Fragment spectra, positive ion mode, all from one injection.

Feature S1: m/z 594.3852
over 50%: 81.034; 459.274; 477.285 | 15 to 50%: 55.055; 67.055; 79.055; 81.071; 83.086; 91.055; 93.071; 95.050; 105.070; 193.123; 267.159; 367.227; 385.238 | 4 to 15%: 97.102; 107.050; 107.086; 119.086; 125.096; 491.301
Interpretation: Small ions: 125.096 C8H13O+, 119.086 C9H11+, 107.086 C8H11+, 107.050 C7H7O+, 105.070 C8H9+, 97.102 C7H13+, 95.050 C6H7O+, 93.071 C7H9+, 91.055 C7H7+, 83.086 C6H11+, 81.071 C6H9+, 81.034 C5H5O+, 79.055 C6H7+. Formula: undetermined. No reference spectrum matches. Collision energy 27.5.

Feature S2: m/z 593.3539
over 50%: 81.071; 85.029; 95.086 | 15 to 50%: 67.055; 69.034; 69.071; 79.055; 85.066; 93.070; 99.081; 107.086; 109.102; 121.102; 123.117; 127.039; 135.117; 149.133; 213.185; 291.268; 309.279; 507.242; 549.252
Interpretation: C29H53O12+; most likely C29H52O12 as [M+H]+. No structure assigned. Estimated probability 0.77. Collision energy 27.5.
Annotated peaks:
- 309.279: C20H37O2+
- 291.268: C20H35O+
- 213.185: C13H25O2+
- 149.133: C11H17+
- 135.117: C10H15+
- 127.039: C6H7O3+
- 123.117: C9H15+
- 121.102: C9H13+
- 109.102: C8H13+
- 107.086: C8H11+
- 99.081: C6H11O+
- 95.086: C7H11+
- 93.070: C7H9+
- 85.066: C5H9O+
- 85.029: C4H5O2+
- 81.071: C6H9+
- 79.055: C6H7+
- 69.071: C5H9+
- 69.034: C4H5O+
- 67.055: C5H7+

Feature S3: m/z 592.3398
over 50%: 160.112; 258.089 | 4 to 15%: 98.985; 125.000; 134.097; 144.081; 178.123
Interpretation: Formula candidates: C32H51NO7P+ (97% of fragment height). Top candidate: [M+H]+ of C32H50NO7P. Under C32H51NO7P+: fragments: 258.089 C11H17NO4P+, 178.123 C11H16NO+, 160.112 C11H14N+, 144.081 C10H10N+, 134.097 C9H12N+, 125.000 C2H6O4P+, 98.985 H4O4P+. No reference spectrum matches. Collision energy 27.5.

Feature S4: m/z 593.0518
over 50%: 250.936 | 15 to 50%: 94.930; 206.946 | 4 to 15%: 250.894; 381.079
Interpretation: Likely inorganic or metal-containing ion. Estimated probability 0.80. Collision energy 27.5.

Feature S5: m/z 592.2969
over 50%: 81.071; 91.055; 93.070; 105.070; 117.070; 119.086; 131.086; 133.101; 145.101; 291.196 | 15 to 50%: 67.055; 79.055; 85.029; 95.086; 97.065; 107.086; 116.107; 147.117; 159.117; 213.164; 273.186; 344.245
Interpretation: Ion formula probably C27H46NO13+. Estimated probability 0.63. Collision energy 27.5.
Annotated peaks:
- 291.196: C18H27O3+
- 273.186: C18H25O2+
- 213.164: C16H21+
- 159.117: C12H15+
- 147.117: C11H15+
- 145.101: C11H13+
- 133.101: C10H13+
- 131.086: C10H11+
- 119.086: C9H11+
- 117.070: C9H9+
- 107.086: C8H11+
- 105.070: C8H9+
- 97.065: C6H9O+
- 95.086: C7H11+
- 93.070: C7H9+
- 91.055: C7H7+
- 85.029: C4H5O2+
- 81.071: C6H9+
- 79.055: C6H7+
- 67.055: C5H7+

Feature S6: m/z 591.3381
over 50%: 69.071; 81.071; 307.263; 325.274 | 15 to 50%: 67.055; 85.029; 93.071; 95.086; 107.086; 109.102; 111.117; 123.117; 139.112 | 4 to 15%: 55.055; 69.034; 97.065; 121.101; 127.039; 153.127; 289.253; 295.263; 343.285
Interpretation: Small ions: 153.127 C10H17O+, 139.112 C9H15O+, 127.039 C6H7O3+, 123.117 C9H15+, 121.101 C9H13+, 111.117 C8H15+, 109.102 C8H13+, 107.086 C8H11+, 97.065 C6H9O+, 95.086 C7H11+, 93.071 C7H9+, 85.029 C4H5O2+, 81.071 C6H9+. Formula: undetermined. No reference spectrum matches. Collision energy 27.5.

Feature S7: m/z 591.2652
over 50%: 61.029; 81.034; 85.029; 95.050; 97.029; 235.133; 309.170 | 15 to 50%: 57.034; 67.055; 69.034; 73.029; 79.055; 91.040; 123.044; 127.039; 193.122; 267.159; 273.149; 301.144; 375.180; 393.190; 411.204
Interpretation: C27H43O14+; most likely C27H42O14 as [M+H]+. No structure assigned. Estimated probability 0.72. Collision energy 27.5.
Annotated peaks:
- 411.204: C21H31O8+
- 309.170: C17H25O5+
- 301.144: C18H21O4+
- 273.149: C17H21O3+
- 267.159: C15H23O4+
- 235.133: C14H19O3+
- 193.122: C12H17O2+
- 127.039: C6H7O3+
- 123.044: C7H7O2+
- 97.029: C5H5O2+
- 95.050: C6H7O+
- 91.040: C3H7O3+
- 85.029: C4H5O2+
- 81.034: C5H5O+
- 79.055: C6H7+
- 73.029: C3H5O2+
- 69.034: C4H5O+
- 67.055: C5H7+
- 61.029: C2H5O2+
- 57.034: C3H5O+

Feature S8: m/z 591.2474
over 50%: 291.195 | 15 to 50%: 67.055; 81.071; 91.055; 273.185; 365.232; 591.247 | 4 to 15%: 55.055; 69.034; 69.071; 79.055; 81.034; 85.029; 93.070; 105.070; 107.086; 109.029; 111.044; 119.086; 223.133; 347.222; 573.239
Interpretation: Small ions: 119.086 C9H11+, 111.044 C6H7O2+, 109.029 C6H5O2+, 107.086 C8H11+, 105.070 C8H9+, 93.070 C7H9+, 91.055 C7H7+, 85.029 C4H5O2+, 81.071 C6H9+, 81.034 C5H5O+, 79.055 C6H7+. Formula: undetermined. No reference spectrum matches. Collision energy 27.5.

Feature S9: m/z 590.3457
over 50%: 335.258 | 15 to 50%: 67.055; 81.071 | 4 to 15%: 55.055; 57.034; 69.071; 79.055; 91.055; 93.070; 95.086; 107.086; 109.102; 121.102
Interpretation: Small ions: 109.102 C8H13+, 95.086 C7H11+, 93.070 C7H9+, 91.055 C7H7+, 81.071 C6H9+, 79.055 C6H7+. Formula candidates: C29H53NO9P+ (80% of fragment height). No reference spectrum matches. Collision energy 27.5.

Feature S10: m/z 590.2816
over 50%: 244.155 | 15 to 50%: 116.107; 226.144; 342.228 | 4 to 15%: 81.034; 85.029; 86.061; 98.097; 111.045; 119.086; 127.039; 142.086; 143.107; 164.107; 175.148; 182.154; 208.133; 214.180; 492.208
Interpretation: Ion formula probably C27H44NO13+. Estimated probability 0.81. Collision energy 27.5.
Annotated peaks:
- 492.208: C21H34NO12+ loss of C6H10O
- 342.228: C18H32NO5+
- 244.155: C12H22NO4+
- 226.144: C12H20NO3+
- 214.180: C12H24NO2+
- 208.133: C12H18NO2+
- 182.154: C11H20NO+
- 175.148: C13H19+
- 164.107: C10H14NO+
- 143.107: C8H15O2+
- 142.086: C7H12NO2+
- 127.039: C6H7O3+
- 119.086: C9H11+
- 116.107: C6H14NO+
- 111.045: C6H7O2+
- 98.097: C6H12N+
- 86.061: C4H8NO+
- 85.029: C4H5O2+
- 81.034: C5H5O+

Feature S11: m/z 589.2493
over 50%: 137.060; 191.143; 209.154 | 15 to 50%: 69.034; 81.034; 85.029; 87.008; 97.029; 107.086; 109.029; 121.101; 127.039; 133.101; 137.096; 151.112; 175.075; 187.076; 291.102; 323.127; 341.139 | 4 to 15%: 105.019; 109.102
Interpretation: Ion formula probably C27H41O14+. Estimated probability 0.57. Collision energy 27.5.
Annotated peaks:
- 291.102: C19H15O3+
- 209.154: C13H21O2+
- 191.143: C13H19O+
- 187.076: C12H11O2+
- 175.075: C11H11O2+
- 151.112: C10H15O+
- 137.096: C9H13O+
- 137.060: C8H9O2+
- 133.101: C10H13+
- 127.039: C6H7O3+
- 121.101: C9H13+
- 109.102: C8H13+
- 109.029: C6H5O2+
- 107.086: C8H11+
- 105.019: C3H5O4+
- 97.029: C5H5O2+
- 87.008: C3H3O3+
- 85.029: C4H5O2+
- 81.034: C5H5O+
- 69.034: C4H5O+

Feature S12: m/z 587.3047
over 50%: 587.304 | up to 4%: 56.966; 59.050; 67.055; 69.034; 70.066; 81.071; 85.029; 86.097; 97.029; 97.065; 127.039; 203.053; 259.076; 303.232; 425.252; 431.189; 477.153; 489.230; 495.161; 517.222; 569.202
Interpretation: Losses from the precursor: C6H10O5 to 425.252. Small ions: 127.039 C6H7O3+, 97.065 C6H9O+, 97.029 C5H5O2+, 86.097 C5H12N+, 85.029 C4H5O2+, 81.071 C6H9+, 70.066 C4H8N+. Formula: undetermined. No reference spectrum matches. Collision energy 27.5.

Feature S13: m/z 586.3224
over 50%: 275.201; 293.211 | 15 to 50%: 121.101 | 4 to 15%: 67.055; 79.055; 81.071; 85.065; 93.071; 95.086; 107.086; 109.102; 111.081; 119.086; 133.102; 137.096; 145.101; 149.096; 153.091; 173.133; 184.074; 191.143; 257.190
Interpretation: Ion formula probably C29H48NO11+. Estimated probability 0.57. Collision energy 27.5.
Annotated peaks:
- 293.211: C18H29O3+
- 275.201: C18H27O2+
- 257.190: C18H25O+
- 191.143: C13H19O+
- 173.133: C13H17+
- 153.091: C9H13O2+
- 149.096: C10H13O+
- 145.101: C11H13+
- 137.096: C9H13O+
- 133.102: C10H13+
- 121.101: C9H13+
- 119.086: C9H11+
- 111.081: C7H11O+
- 109.102: C8H13+
- 107.086: C8H11+
- 95.086: C7H11+
- 93.071: C7H9+
- 85.065: C5H9O+
- 81.071: C6H9+
- 79.055: C6H7+
- 67.055: C5H7+

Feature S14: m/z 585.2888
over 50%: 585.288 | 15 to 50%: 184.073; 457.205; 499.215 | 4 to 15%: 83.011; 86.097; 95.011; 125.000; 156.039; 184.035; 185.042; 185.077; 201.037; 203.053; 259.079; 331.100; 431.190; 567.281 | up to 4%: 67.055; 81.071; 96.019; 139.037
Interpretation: Small ions: 81.071 C6H9+. Formula: undetermined. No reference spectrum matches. Collision energy 27.5.

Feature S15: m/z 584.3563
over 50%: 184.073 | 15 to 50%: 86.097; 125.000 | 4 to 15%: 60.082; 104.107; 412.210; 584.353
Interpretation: Formula candidates: C27H55NO10P+ (84% of fragment height); C32H51NNaO7+ (84% of fragment height). Top candidate: [M+H]+ of C27H54NO10P. Under C27H55NO10P+: peaks explained: 412.210 C17H35NO8P+, 184.073 C5H15NO4P+, 125.000 C2H6O4P+, 104.107 C5H14NO+, 86.097 C5H12N+, 60.082 C3H10N+. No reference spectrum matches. Collision energy 27.5.

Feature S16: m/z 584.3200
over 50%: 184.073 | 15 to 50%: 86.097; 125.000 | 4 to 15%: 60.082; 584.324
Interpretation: Formula candidates: C26H51NO11P+ (86% of fragment height); C31H47NNaO8+ (86% of fragment height). Under C26H51NO11P+: main product ions: 184.073 C5H15NO4P+, 125.000 C2H6O4P+, 86.097 C5H12N+, 60.082 C3H10N+. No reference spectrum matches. Collision energy 27.5.

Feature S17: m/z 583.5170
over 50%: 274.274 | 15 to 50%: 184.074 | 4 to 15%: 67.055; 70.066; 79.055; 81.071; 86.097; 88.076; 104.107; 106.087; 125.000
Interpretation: Small ions: 106.087 C4H12NO2+, 104.107 C5H14NO+, 88.076 C4H10NO+. Formula: undetermined. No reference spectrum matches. Collision energy 27.5.

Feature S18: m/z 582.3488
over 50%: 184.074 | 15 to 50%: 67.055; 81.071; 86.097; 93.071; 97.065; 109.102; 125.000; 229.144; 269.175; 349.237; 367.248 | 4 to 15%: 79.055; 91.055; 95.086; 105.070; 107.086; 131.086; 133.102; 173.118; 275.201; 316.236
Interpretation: Small ions: 173.118 C9H17O3+, 133.102 C10H13+, 131.086 C10H11+, 109.102 C8H13+, 107.086 C8H11+, 105.070 C8H9+, 97.065 C6H9O+, 95.086 C7H11+, 93.071 C7H9+, 91.055 C7H7+, 86.097 C5H12N+, 81.071 C6H9+. Formula: undetermined. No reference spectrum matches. Collision energy 27.5.

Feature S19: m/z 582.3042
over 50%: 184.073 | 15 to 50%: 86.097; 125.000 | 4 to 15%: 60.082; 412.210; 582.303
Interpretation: Formula candidates: C26H49NO11P+ (83% of fragment height); C31H45NNaO8+ (83% of fragment height). Under C26H49NO11P+: fragment formulas: 412.210 C17H35NO8P+, 184.073 C5H15NO4P+, 125.000 C2H6O4P+, 86.097 C5H12N+, 60.082 C3H10N+. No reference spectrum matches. Collision energy 27.5.

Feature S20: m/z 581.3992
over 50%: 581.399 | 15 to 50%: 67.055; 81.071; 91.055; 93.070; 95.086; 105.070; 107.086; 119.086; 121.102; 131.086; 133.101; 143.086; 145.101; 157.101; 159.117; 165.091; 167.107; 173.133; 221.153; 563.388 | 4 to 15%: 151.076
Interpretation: C40H53O3+; most likely C40H52O3 as [M+H]+. No structure assigned. Estimated probability 0.76. Collision energy 27.5.
Annotated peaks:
- 581.399: C40H53O3+ precursor
- 221.153: C14H21O2+
- 173.133: C13H17+
- 167.107: C10H15O2+
- 165.091: C10H13O2+
- 159.117: C12H15+
- 157.101: C12H13+
- 151.076: C9H11O2+
- 145.101: C11H13+
- 143.086: C11H11+
- 133.101: C10H13+
- 131.086: C10H11+
- 121.102: C9H13+
- 119.086: C9H11+
- 107.086: C8H11+
- 105.070: C8H9+
- 95.086: C7H11+
- 93.070: C7H9+
- 91.055: C7H7+
- 81.071: C6H9+
- 67.055: C5H7+

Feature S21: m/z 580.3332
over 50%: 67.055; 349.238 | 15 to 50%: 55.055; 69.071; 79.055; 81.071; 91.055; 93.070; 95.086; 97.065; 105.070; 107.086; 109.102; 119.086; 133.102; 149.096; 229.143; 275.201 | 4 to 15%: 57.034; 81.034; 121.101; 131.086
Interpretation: Small ions: 149.096 C10H13O+, 133.102 C10H13+, 131.086 C10H11+, 121.101 C9H13+, 119.086 C9H11+, 109.102 C8H13+, 107.086 C8H11+, 105.070 C8H9+, 97.065 C6H9O+, 95.086 C7H11+, 93.070 C7H9+, 91.055 C7H7+, 81.071 C6H9+, 79.055 C6H7+. Formula: undetermined. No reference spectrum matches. Collision energy 27.5.

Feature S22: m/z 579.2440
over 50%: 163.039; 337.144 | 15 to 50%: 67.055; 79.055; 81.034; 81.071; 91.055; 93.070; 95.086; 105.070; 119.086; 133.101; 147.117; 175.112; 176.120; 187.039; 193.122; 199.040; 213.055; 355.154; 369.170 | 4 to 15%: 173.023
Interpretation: Ion formula probably C29H39O12+. Estimated probability 0.76. Collision energy 27.5.
Annotated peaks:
- 369.170: C22H25O5+
- 355.154: C21H23O5+
- 337.144: C21H21O4+
- 213.055: C13H9O3+
- 199.040: C12H7O3+
- 193.122: C12H17O2+
- 187.039: C11H7O3+
- 176.120: C12H16O+•
- 175.112: C12H15O+
- 163.039: C9H7O3+
- 147.117: C11H15+
- 133.101: C10H13+
- 119.086: C9H11+
- 105.070: C8H9+
- 95.086: C7H11+
- 93.070: C7H9+
- 91.055: C7H7+
- 81.071: C6H9+
- 81.034: C5H5O+
- 79.055: C6H7+
- 67.055: C5H7+

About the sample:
Source given for the study: Calystegia hederacea
MS platform: Q Exactive
Data set: Reference metabolome of Calystegia hederacea, several tissues, redundant spectra removed
